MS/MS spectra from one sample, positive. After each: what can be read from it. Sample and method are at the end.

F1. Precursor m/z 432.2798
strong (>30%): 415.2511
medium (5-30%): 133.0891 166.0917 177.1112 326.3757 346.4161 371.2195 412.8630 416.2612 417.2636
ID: Ion formula probably C18H42NO10+. This ion alone may not settle the call. Some main peaks are unassigned, so the spectrum may be mixed. RT 196 s.

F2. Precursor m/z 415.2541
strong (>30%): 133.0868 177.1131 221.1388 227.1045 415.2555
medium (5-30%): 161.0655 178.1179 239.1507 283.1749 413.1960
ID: [M+H]+ of C18H38O10, probably Nonaethylene glycol, OCCOCCOCCOCCOCCOCCOCCOCCOCCO. Class: Organooxygen compounds. RT 198 s.
Peak assignments: 133.0868 C6H13O3+; 177.1131 C8H17O4+; 221.1388 C10H21O5+; 227.1045 C15H15O2+; 239.1507 C10H23O6+; 283.1749 C12H27O7+; 415.2555 precursor
Ranked candidates for C18H38O10 [M+H]+: Nonaethylene glycol, OCCOCCOCCOCCOCCOCCOCCOCCOCCO (0.83); OCCOCCOCCOCC(COCCO)COCCOCCOCCO (0.04); none of these (0.13)

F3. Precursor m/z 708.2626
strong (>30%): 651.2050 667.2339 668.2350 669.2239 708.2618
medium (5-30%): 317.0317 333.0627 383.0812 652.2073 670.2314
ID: Formula candidates: C35H43NNaO13+ (score 0.09, explains 81%). RT 756 s.

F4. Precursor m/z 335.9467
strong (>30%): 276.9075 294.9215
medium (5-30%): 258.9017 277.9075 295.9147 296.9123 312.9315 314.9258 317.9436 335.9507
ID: Likely inorganic or metal-containing ion. RT 783 s.

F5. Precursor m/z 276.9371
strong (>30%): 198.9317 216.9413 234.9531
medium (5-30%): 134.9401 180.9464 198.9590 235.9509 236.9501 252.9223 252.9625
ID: Likely inorganic or metal-containing ion. RT 361 s.

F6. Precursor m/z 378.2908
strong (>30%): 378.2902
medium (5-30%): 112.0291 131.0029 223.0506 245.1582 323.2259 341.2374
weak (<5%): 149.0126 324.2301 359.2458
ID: No annotation. RT 600 s.

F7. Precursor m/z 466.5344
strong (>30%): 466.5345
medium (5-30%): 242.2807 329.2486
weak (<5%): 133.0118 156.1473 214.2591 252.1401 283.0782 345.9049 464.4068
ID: Composition C32H68N+; not identified further. A better scan would help confirm this. RT 647 s.

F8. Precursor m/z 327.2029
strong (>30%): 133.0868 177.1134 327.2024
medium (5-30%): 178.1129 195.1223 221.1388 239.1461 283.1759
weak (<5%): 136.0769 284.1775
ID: Formula candidates: C15H27N4O4+ (score 0.34, explains 59%). RT 192 s.

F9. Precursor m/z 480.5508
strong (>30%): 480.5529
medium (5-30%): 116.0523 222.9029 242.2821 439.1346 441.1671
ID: Ion formula probably C33H70N+. RT 712 s.

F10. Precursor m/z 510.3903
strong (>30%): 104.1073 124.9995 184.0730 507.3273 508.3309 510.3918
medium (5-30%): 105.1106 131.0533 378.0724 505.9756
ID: A weak lead: LPC O-18:0, C26H56NO6P, [M+H]+. RT 486 s.
Peak assignments: 104.1073 C5H14NO+; 124.9995 C2H6O4P+; 184.0730 C5H15NO4P+; 510.3918 precursor

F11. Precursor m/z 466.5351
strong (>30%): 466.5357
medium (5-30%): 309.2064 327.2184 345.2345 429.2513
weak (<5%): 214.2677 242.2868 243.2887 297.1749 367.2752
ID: Ion formula probably C32H68N+. A better scan would help confirm this. RT 582 s.

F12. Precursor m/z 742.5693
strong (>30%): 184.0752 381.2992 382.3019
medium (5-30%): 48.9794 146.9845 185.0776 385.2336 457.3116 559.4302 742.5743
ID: A weak lead: PC O-34:3, C42H80NO7P, [M+H]+. A better scan would help confirm this. RT 637 s.
Peak assignments: 146.9845 C4H4O4P+; 381.2992 C23H41O4+; 457.3116 C25H46O5P+; 742.5743 precursor

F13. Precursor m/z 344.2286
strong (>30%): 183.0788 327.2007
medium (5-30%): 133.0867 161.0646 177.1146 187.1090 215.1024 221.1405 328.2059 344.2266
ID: Precursor loses NH3 to 327.2007. RT 193 s.

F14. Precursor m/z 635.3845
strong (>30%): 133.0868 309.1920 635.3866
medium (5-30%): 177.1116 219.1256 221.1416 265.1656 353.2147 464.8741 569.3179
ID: [M+H]+ of C28H58O15, probably HO-PEG14-OH, OCCOCCOCCOCCOCCOCCOCCOCCOCCOCCOCCOCCOCCOCCO. Class: Organooxygen compounds. RT 219 s.
Peak assignments: 133.0868 C6H13O3+; 177.1116 C8H17O4+; 219.1256 C10H19O5+; 265.1656 C12H25O6+; 309.1920 C14H29O7+; 353.2147 C16H33O8+; 569.3179 C26H49O13+ (loss of C2H10O2); 635.3866 precursor
Ranked candidates for C28H58O15 [M+H]+: HO-PEG14-OH, OCCOCCOCCOCCOCCOCCOCCOCCOCCOCCOCCOCCOCCOCCO (0.83); none of these (0.17)

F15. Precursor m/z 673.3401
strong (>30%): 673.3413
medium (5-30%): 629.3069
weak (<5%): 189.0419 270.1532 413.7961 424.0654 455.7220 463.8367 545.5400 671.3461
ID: Ion formula probably C28H58KO15+. This ion alone may not settle the call. RT 218 s.

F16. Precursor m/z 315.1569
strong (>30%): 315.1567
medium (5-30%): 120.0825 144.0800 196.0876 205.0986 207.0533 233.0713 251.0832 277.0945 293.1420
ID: Unknown. RT 214 s.

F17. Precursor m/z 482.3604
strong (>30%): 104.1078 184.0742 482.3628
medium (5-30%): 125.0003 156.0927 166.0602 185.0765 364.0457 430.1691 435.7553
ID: Ion formula probably C24H53NO6P+. This ion alone may not settle the call. RT 421 s.

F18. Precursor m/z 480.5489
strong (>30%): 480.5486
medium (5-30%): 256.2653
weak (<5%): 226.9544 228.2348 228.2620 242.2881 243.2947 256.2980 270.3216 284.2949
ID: Ion formula probably C33H70N+. A better scan would help confirm this. RT 743 s.

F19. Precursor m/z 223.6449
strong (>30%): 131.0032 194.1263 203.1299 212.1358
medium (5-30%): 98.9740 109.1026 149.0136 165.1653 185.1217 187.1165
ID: Unassigned. RT 556 s.

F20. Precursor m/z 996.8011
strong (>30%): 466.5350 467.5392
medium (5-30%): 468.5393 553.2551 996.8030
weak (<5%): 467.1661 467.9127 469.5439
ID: Ion formula probably C65H106NO6+. RT 573 s.
Peak assignments: 466.5350 C32H68N+; 996.8030 precursor

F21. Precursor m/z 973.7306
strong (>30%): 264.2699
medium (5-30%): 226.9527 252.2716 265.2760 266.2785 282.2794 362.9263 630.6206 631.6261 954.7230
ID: A weak lead: Hex2Cer 42:2;O2, C54H101NO13, [M+H]+. What was isolated is the M+1 isotope of that ion. RT 721 s.

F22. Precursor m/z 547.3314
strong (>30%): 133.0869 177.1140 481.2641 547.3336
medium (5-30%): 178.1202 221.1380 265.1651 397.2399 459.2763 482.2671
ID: [M+H]+ of C24H50O13, probably dodecaethylene glycol, OCCOCCOCCOCCOCCOCCOCCOCCOCCOCCOCCOCCO. Class: Organooxygen compounds. RT 209 s.
Peak assignments: 133.0869 C6H13O3+; 177.1140 C8H17O4+; 221.1380 C10H21O5+; 265.1651 C12H25O6+; 397.2399 C18H37O9+; 459.2763 C20H43O11+ (loss of C4H8O2); 481.2641 C22H41O11+ (loss of C2H10O2); 547.3336 precursor
Ranked candidates for C24H50O13 [M+H]+: dodecaethylene glycol, OCCOCCOCCOCCOCCOCCOCCOCCOCCOCCOCCOCCO (0.78); none of these (0.22)

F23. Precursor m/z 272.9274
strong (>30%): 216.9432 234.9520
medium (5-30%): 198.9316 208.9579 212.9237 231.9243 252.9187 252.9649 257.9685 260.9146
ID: Likely inorganic or metal-containing ion. A better scan would help confirm this. RT 808 s.

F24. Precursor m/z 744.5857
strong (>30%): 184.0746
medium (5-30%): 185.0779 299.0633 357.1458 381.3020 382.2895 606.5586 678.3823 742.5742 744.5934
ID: A weak lead: PC O-34:2, C42H82NO7P, [M+H]+. RT 652 s.
Peak assignments: 381.3020 C23H41O4+; 606.5586 C35H77NO4P+; 744.5934 precursor

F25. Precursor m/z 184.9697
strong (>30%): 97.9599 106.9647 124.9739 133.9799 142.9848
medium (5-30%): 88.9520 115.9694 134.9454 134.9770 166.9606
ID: Likely inorganic or metal-containing ion. RT 160 s.

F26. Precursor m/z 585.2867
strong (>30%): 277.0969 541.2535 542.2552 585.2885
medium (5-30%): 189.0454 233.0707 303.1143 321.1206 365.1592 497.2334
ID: Ion formula probably C24H50KO13+. This ion alone may not settle the call. RT 209 s.

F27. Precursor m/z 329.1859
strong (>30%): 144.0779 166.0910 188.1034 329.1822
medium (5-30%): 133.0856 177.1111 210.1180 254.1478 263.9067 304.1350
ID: Ion formula probably C19H25N2O3+. Some main peaks are unassigned, so the spectrum may be mixed. RT 219 s.

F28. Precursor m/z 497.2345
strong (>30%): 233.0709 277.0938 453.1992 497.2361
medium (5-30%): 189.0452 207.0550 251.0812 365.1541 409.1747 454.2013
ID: Ion formula probably C20H42KO11+. This ion alone may not settle the call. Some main peaks are unassigned, so the spectrum may be mixed. RT 200 s.

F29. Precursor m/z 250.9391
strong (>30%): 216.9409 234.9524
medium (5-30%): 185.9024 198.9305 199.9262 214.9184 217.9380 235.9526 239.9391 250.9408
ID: Likely inorganic or metal-containing ion. RT 77 s.

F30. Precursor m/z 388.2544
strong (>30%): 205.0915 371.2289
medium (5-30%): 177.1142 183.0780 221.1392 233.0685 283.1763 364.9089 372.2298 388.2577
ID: Precursor loses NH3 to 371.2289. RT 199 s.

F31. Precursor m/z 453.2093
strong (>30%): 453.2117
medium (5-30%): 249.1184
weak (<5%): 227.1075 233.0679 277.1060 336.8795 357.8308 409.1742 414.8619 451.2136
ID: Ion formula probably C18H38KO10+. This ion alone may not settle the call. RT 203 s.

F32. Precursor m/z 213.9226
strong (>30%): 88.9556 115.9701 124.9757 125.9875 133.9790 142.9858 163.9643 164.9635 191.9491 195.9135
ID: Precursor loses H2O to 195.9135. RT 70 s.

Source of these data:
Mass spectrometer: maXis
Clinical group: chronic periodontitis
Time: month 3 (visit 3)
Method: C18 reversed-phase UPLC, maXis Q-TOF, positive ESI
Dataset: Periodontitis
Tags: periodontitis
Accession: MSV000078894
